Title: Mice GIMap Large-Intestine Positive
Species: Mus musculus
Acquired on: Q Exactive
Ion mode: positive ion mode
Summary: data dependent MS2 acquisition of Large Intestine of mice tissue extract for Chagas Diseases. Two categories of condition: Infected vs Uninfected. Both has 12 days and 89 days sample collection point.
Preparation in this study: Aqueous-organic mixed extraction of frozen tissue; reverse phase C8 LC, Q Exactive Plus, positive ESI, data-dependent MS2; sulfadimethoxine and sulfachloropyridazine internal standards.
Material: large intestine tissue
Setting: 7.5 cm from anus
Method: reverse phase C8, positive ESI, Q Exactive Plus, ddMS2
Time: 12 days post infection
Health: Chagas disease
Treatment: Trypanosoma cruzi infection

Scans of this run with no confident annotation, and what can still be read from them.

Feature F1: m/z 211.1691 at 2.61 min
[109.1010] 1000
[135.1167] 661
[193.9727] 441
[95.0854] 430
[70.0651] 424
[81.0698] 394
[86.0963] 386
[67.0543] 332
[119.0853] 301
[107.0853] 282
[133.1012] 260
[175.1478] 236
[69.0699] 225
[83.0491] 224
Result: Precursor loses 2 H2O to 175.1478. By mass alone: 135.1167 C10H15+, 109.1010 C8H13+, 107.0853 C8H11+, 95.0854 C7H11+, 83.0491 C5H7O+, 81.0698 C6H9+, 69.0699 C5H9+, 67.0543 C5H7+.

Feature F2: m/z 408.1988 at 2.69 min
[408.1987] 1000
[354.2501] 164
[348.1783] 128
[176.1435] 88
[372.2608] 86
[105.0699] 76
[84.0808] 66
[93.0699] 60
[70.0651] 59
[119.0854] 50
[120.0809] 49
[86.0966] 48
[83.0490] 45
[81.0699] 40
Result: Precursor loses C2H4O2 to 348.1783. By mass alone: 120.0809 C8H10N+, 119.0854 C9H11+, 105.0699 C8H9+, 93.0699 C7H9+, 86.0966 C5H12N+, 84.0808 C5H10N+, 83.0490 C5H7O+, 81.0699 C6H9+, 70.0651 C4H8N+. Possible markers: 120.0809 (phenylalanine immonium), 86.0966 (leucine or isoleucine immonium), 84.0808 (lysine or pipecolate immonium).

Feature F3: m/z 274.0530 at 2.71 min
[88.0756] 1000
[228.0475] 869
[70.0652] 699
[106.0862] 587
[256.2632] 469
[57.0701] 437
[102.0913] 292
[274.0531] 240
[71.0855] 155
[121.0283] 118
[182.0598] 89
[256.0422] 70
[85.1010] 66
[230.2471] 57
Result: Ion formula probably C14H12NO3S+. This spectrum alone may not be enough to confirm it.

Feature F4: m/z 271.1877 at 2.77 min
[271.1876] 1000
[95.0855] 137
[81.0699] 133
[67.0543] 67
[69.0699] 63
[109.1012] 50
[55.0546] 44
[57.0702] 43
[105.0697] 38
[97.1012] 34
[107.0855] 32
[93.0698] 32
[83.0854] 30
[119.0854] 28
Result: By mass alone: 69.0699 C5H9+, 67.0543 C5H7+, 57.0702 C4H9+, 55.0546 C4H7+.

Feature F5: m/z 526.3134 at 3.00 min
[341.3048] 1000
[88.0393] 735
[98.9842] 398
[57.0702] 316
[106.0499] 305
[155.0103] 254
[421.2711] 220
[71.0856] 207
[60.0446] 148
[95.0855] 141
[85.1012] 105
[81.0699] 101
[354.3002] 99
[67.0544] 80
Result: A weak lead: LPS 18:0, C24H48NO9P, [M+H]+.
Peaks:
- 57.0702 = C4H9+
- 60.0446 = C2H6NO+
- 67.0544 = C5H7+
- 71.0856 = C5H11+
- 81.0699 = C6H9+
- 85.1012 = C6H13+
- 88.0393 = C3H6NO2+
- 95.0855 = C7H11+
- 98.9842 = H4O4P+
- 106.0499 = C3H8NO3+
- 155.0103 = C3H8O5P+
- 341.3048 = C21H41O3+ loss of C3H8NO6P
- 354.3002 = C21H40NO3+ loss of C3H9O6P
- 421.2711 = C21H42O6P+ loss of C3H7NO3

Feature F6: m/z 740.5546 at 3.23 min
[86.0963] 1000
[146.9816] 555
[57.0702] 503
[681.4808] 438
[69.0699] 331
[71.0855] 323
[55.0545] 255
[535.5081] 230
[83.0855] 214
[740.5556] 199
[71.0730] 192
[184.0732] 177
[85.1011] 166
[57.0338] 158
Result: Likely the lipid PC O-32:1 (C40H80NO7P, [M+Na]+).
Peaks:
- 55.0545 = C4H7+
- 57.0338 = C3H5O+
- 57.0702 = C4H9+
- 69.0699 = C5H9+
- 71.0855 = C5H11+
- 83.0855 = C6H11+
- 85.1011 = C6H13+
- 86.0963 = C5H12N+
- 146.9816 = C2H5NaO4P+
- 535.5081 = C35H67O3+
- 681.4808 = C37H71NaO7P+ loss of C3H9N
- 740.5556 = C40H80NNaO7P+ precursor

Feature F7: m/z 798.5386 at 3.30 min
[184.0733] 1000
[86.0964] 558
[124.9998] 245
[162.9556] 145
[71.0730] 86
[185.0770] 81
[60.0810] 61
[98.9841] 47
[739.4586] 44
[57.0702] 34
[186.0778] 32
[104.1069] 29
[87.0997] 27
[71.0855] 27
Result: By mass alone: 86.0964 C5H12N+, 60.0810 C3H10N+.

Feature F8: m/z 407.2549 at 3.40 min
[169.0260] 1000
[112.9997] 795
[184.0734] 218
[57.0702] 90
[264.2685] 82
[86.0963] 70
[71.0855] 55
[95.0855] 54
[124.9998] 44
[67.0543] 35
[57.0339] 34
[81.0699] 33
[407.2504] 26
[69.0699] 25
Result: Ion C20H40O6P+, likely [M+H]+ of C20H39O6P; structure open.
Peaks:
- 57.0702 = C4H9+
- 71.0855 = C5H11+
- 95.0855 = C7H11+
- 112.9997 = CH6O4P+
- 124.9998 = C2H6O4P+
- 169.0260 = C4H10O5P+
Structure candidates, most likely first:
- 0.16 CCCCCCCCCCCCCCCC(=O)OCC1COP(=O)(OC)O1 as [M+H]+ (in silico)
- 0.09 CCCCCCCCCCCCCCCC(=O)OCC(O)COP(=O)(O)OC as [M+H-H2O]+
- 0.75 something else

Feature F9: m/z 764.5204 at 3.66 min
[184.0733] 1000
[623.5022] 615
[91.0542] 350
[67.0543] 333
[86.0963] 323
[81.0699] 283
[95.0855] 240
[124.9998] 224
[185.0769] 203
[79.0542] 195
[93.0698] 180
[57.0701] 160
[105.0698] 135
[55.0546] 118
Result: Ion formula probably C43H75NO8P+.
Peaks:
- 55.0546 = C4H7+
- 57.0701 = C4H9+
- 67.0543 = C5H7+
- 79.0542 = C6H7+
- 81.0699 = C6H9+
- 86.0963 = C5H12N+
- 91.0542 = C7H7+
- 93.0698 = C7H9+
- 95.0855 = C7H11+
- 105.0698 = C8H9+
- 124.9998 = C2H6O4P+
- 184.0733 = C5H15NO4P+
- 623.5022 = C41H67O4+ loss of C2H8NO4P

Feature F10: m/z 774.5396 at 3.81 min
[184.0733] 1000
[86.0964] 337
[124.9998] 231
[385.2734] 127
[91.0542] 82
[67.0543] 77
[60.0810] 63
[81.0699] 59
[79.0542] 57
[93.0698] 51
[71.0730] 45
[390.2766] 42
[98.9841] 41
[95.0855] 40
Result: Ion formula probably C45H77NO7P+. Class: Glycerophospholipids. A better scan would help confirm this.
Peaks:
- 60.0810 = C3H10N+
- 67.0543 = C5H7+
- 79.0542 = C6H7+
- 81.0699 = C6H9+
- 86.0964 = C5H12N+
- 91.0542 = C7H7+
- 93.0698 = C7H9+
- 98.9841 = H4O4P+
- 124.9998 = C2H6O4P+
- 184.0733 = C5H15NO4P+
- 385.2734 = C25H37O3+
- 390.2766 = C20H41NO4P+

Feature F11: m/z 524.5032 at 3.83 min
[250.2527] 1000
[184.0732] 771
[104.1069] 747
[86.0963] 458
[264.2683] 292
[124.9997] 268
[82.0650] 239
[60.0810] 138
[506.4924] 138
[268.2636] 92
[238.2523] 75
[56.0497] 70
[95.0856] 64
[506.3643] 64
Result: Precursor loses H2O to 506.4924. By mass alone: 104.1069 C5H14NO+, 95.0856 C7H11+, 86.0963 C5H12N+, 82.0650 C5H8N+, 60.0810 C3H10N+, 56.0497 C3H6N+. Possible markers: 104.1069 (choline).

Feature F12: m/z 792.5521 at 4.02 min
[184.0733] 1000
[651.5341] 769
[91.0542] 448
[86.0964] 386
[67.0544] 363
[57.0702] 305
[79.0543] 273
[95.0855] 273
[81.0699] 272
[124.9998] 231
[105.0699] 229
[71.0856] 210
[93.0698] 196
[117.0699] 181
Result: Ion formula probably C45H79NO8P+.
Peaks:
- 57.0702 = C4H9+
- 67.0544 = C5H7+
- 71.0856 = C5H11+
- 79.0543 = C6H7+
- 81.0699 = C6H9+
- 86.0964 = C5H12N+
- 91.0542 = C7H7+
- 93.0698 = C7H9+
- 95.0855 = C7H11+
- 105.0699 = C8H9+
- 117.0699 = C9H9+
- 124.9998 = C2H6O4P+
- 184.0733 = C5H15NO4P+
- 651.5341 = C43H71O4+ loss of C2H8NO4P

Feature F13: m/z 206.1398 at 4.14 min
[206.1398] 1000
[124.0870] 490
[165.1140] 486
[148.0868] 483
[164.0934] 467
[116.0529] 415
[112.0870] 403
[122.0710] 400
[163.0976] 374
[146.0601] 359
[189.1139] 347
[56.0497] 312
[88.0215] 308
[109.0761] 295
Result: Ion formula probably C10H16N5+.
Peaks:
- 56.0497 = C3H6N+ loss of C7H10N4
- 109.0761 = C6H9N2+ loss of C4H7N3
- 112.0870 = C5H10N3+ loss of C5H6N2
- 122.0710 = C6H8N3+ loss of C4H8N2
- 124.0870 = C6H10N3+ loss of C4H6N2
- 148.0868 = C8H10N3+ loss of C2H6N2
- 163.0976 = C8H11N4+ loss of C2H5N
- 164.0934 = C7H10N5+ loss of C3H6
- 165.1140 = C8H13N4+ loss of C2H3N
- 189.1139 = C10H13N4+ loss of NH3
- 206.1398 = C10H16N5+ precursor

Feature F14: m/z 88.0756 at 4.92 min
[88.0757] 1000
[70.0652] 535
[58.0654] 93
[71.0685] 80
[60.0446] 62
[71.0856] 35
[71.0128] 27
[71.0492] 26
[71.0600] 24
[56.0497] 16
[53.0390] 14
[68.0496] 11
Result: Ion C4H10NO+, likely [M+H]+ of C4H9NO; structure open. A better scan would help confirm this.
Peaks:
- 58.0654 = C3H8N+ loss of CH2O
- 60.0446 = C2H6NO+ loss of C2H4
- 70.0652 = C4H8N+ loss of H2O
- 71.0492 = C4H7O+ loss of NH3
- 88.0757 = C4H10NO+ precursor
Structure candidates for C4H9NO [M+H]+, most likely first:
- 0.08 2-(1-Aziridinyl)ethanol, OCCN1CC1
- 0.04 pyrrolidin-3-ol, OC1CCNC1
- 0.88 something else

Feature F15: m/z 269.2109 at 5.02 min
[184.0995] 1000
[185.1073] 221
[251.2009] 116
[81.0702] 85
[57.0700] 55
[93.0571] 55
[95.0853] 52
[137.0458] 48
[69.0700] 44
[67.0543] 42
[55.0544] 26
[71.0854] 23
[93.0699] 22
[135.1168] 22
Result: Precursor loses H2O to 251.2009. By mass alone: 95.0853 C7H11+, 81.0702 C6H9+, 57.0700 C4H9+.

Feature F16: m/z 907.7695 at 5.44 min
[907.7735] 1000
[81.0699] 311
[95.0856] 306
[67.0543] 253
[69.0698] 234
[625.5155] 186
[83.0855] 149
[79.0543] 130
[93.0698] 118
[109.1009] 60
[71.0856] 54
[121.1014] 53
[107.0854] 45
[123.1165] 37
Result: Ion formula probably C57H104NaO6+.
Peaks:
- 67.0543 = C5H7+
- 69.0698 = C5H9+
- 71.0856 = C5H11+
- 79.0543 = C6H7+
- 81.0699 = C6H9+
- 83.0855 = C6H11+
- 93.0698 = C7H9+
- 95.0856 = C7H11+
- 107.0854 = C8H11+
- 109.1009 = C8H13+
- 121.1014 = C9H13+
- 123.1165 = C9H15+
- 625.5155 = C39H70NaO4+
- 907.7735 = C57H104NaO6+ precursor

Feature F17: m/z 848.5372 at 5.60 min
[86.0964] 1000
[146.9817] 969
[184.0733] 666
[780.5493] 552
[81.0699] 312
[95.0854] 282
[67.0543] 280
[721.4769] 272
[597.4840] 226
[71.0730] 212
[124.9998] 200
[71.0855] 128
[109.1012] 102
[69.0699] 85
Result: By mass alone: 109.1012 C8H13+, 95.0854 C7H11+, 86.0964 C5H12N+, 81.0699 C6H9+, 71.0855 C5H11+, 69.0699 C5H9+, 67.0543 C5H7+.

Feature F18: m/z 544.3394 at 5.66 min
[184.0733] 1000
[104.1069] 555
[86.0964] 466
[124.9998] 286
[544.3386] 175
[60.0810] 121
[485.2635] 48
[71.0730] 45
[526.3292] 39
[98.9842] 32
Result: A weak lead: LPC 20:4, C28H50NO7P, [M+H]+.
Peaks:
- 60.0810 = C3H10N+
- 86.0964 = C5H12N+
- 104.1069 = C5H14NO+
- 124.9998 = C2H6O4P+
- 184.0733 = C5H15NO4P+
- 544.3386 = C28H51NO7P+ precursor

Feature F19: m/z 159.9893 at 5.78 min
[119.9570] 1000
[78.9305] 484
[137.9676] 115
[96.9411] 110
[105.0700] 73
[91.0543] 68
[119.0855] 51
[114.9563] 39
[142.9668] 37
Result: Reads as inorganic or metal-containing ion.

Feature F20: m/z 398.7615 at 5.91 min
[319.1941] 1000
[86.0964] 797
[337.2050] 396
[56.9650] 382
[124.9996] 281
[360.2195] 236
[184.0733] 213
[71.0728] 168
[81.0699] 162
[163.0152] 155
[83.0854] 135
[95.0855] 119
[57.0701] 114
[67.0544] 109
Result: By mass alone: 95.0855 C7H11+, 86.0964 C5H12N+, 83.0854 C6H11+, 81.0699 C6H9+, 67.0544 C5H7+, 57.0701 C4H9+.

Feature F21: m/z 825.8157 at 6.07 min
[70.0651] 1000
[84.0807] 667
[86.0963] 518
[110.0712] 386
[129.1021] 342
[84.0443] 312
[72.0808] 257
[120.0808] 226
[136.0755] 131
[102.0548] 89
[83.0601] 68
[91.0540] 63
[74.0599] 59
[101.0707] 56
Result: By mass alone: 136.0755 C8H10NO+, 129.1021 C6H13N2O+, 120.0808 C8H10N+, 110.0712 C5H8N3+, 102.0548 C4H8NO2+, 101.0707 C4H9N2O+, 91.0540 C7H7+, 86.0963 C5H12N+, 84.0807 C5H10N+, 84.0443 C4H6NO+, 83.0601 C4H7N2+, 74.0599 C3H8NO+, 72.0808 C4H10N+, 70.0651 C4H8N+. Possible markers: 120.0808 (phenylalanine immonium), 110.0712 (histidine immonium), 86.0963 (leucine or isoleucine immonium).

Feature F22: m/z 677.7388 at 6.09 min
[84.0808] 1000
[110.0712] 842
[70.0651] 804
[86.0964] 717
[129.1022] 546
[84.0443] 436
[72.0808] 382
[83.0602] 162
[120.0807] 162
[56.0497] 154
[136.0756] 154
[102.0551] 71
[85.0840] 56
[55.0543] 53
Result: By mass alone: 136.0756 C8H10NO+, 129.1022 C6H13N2O+, 120.0807 C8H10N+, 110.0712 C5H8N3+, 102.0551 C4H8NO2+, 86.0964 C5H12N+, 84.0808 C5H10N+, 84.0443 C4H6NO+, 83.0602 C4H7N2+, 72.0808 C4H10N+, 70.0651 C4H8N+, 56.0497 C3H6N+, 55.0543 C4H7+. Possible markers: 136.0756 (tyrosine immonium), 120.0807 (phenylalanine immonium), 110.0712 (histidine immonium). Formula candidates: C44H93N4+ (64% of fragment height).

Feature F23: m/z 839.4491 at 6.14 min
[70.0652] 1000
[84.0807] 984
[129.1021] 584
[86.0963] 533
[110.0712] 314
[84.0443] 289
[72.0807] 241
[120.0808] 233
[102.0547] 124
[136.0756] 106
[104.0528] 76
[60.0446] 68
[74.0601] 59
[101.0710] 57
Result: By mass alone: 136.0756 C8H10NO+, 129.1021 C6H13N2O+, 120.0808 C8H10N+, 110.0712 C5H8N3+, 102.0547 C4H8NO2+, 101.0710 C4H9N2O+, 86.0963 C5H12N+, 84.0807 C5H10N+, 84.0443 C4H6NO+, 74.0601 C3H8NO+, 72.0807 C4H10N+, 70.0652 C4H8N+, 60.0446 C2H6NO+. Possible markers: 120.0808 (phenylalanine immonium), 110.0712 (histidine immonium), 86.0963 (leucine or isoleucine immonium).

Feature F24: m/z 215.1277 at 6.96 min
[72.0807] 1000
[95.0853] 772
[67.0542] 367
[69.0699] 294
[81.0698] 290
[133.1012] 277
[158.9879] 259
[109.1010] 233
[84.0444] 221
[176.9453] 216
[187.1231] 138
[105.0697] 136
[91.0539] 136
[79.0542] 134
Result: Precursor loses C6H10O4 to 69.0699. By mass alone: 109.1010 C8H13+, 95.0853 C7H11+, 81.0698 C6H9+, 79.0542 C6H7+, 72.0807 C4H10N+, 69.0699 C5H9+, 67.0542 C5H7+.
